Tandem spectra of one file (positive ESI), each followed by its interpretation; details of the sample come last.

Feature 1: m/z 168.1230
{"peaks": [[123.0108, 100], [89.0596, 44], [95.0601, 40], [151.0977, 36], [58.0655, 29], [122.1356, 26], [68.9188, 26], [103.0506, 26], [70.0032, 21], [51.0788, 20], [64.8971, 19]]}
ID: Low-mass fragments fit 151.0977 C7H11N4+, 95.0601 C5H7N2+. No confident formula. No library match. RT = 1097 s

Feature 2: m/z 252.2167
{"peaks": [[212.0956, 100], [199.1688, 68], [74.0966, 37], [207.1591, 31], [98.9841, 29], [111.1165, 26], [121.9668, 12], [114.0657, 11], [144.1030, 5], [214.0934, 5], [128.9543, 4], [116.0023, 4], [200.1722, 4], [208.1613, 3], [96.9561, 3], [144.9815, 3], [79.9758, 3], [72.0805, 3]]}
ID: Low-mass fragments fit 74.0966 C4H12N+. No confident formula. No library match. RT = 1116 s

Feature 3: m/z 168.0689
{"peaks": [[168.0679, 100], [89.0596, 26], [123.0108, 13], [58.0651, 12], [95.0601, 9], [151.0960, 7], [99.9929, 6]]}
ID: Low-mass fragments fit 89.0596 C4H9O2+, 58.0651 C3H8N+. Possible markers: 89.0596 (polyethylene glycol unit). No confident formula. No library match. RT = 1177 s

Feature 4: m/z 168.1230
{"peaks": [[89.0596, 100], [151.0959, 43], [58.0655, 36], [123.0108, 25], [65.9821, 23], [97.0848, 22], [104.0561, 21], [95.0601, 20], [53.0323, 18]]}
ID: Low-mass fragments fit 95.0601 C5H7N2+. No confident formula. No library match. RT = 1364 s

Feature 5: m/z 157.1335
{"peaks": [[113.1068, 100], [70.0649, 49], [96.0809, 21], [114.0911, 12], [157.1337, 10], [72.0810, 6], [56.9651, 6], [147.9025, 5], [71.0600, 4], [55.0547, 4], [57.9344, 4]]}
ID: Low-mass fragments fit 114.0911 C6H12NO+, 96.0809 C6H10N+, 72.0810 C4H10N+, 70.0649 C4H8N+. Possible markers: 70.0649 (proline immonium). No confident formula. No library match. RT = 1440 s

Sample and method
Source: Homo sapiens
Mass spectrometer: Q Exactive
Study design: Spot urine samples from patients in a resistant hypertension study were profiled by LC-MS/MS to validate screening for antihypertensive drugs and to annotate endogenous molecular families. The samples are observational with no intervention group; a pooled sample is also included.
This injection: material: urine; clinical group: resistant hypertension patients; smoking: NonSmoker; extract: chloroform/methanol/water (1:3:1); method: pHILIC, Q Exactive, positive mode MS/MS
Data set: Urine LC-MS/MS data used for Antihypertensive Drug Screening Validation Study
